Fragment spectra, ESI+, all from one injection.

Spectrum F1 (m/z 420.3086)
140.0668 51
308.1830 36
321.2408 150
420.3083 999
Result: Likely formula C23H43NO4 ([M+Na]+, ion C23H43NNaO4+). Class: Carboxylic acids and derivatives. This ion alone may not settle the call. Eluted at 7.2 min.
Annotated peaks: 140.0668: C5H11NNaO2+ | 308.1830: C15H27NNaO4+ | 321.2408: C20H33O3+ (C3H10NNaO lost) | 420.3083: precursor

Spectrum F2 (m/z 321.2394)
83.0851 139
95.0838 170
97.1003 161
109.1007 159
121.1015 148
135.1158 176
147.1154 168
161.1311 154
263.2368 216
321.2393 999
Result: Ion formula probably C20H33O3+. Eluted at 7.3 min.
Annotated peaks: 83.0851: C6H11+ | 95.0838: C7H11+ | 97.1003: C7H13+ | 109.1007: C8H13+ | 121.1015: C9H13+ | 135.1158: C10H15+ | 147.1154: C11H15+ | 161.1311: C12H17+ | 263.2368: C18H31O+ (C2H2O2 lost) | 321.2393: precursor

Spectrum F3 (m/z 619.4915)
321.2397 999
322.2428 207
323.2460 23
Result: Ion formula probably C36H68NaO6+. Eluted at 7.3 min.

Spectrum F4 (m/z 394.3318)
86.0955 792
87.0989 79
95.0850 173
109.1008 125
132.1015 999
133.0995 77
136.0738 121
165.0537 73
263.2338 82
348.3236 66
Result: Probably FA 18:2 amide of leucine, C24H43NO3, as [M+H]+. Eluted at 7.4 min.
Annotated peaks: 86.0955: C5H12N+ | 95.0850: C7H11+ | 109.1008: C8H13+ | 132.1015: C6H14NO2+ | 133.0995: C10H13+ | 136.0738: C8H10NO+ | 165.0537: C9H9O3+ | 263.2338: C18H31O+ | 348.3236: C23H42NO+ (CH2O2 lost)

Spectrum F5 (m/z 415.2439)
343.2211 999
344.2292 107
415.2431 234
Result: Ion formula probably C23H36NaO5+. This ion alone may not settle the call. Eluted at 7.6 min.
Annotated peaks: 343.2211: C20H32NaO3+ (C3H4O2 lost) | 415.2431: precursor

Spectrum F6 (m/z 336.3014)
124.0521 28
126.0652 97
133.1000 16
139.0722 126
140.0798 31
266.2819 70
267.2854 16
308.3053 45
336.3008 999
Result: Likely formula C20H37N3O ([M+H]+, ion C20H38N3O+). Eluted at 7.7 min.
Annotated peaks: 126.0652: C5H8N3O+ | 133.1000: C10H13+ | 140.0798: C6H10N3O+ | 266.2819: C18H36N+ (C2H2N2O lost) | 308.3053: C19H38N3+ (CO lost) | 336.3008: precursor

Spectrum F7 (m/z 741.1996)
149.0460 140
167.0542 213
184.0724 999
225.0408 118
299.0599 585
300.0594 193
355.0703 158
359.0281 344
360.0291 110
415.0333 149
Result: Reads as siloxane background ion. Eluted at 10.5 min.

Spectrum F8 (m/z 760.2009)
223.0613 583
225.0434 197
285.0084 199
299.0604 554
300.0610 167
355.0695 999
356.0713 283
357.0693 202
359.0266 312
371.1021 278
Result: Reads as siloxane background ion. Eluted at 11.2 min.

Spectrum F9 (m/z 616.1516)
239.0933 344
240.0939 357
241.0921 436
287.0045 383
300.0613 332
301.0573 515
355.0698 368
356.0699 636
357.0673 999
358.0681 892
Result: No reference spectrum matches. No confident formula. Eluted at 11.6 min.

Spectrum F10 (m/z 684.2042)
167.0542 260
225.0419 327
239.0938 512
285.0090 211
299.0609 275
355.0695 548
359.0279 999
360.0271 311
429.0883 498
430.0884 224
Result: Reads as siloxane background ion. Eluted at 12.2 min.

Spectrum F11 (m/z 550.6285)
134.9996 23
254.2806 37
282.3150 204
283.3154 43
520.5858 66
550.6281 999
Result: Ion formula probably C38H80N+. Eluted at 12.5 min.
Annotated peaks: 254.2806: C17H36N+ | 282.3150: C19H40N+ | 550.6281: precursor

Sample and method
Source given for the study: food metagenome
Instrument: maXis
Material: Salami_soft_cooked
Setting: solid material, frozen
Method: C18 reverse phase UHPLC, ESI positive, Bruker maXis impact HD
Extract: ethanol-water (19:1)
Data set: GFOP - Food - Beverage - Data set 1
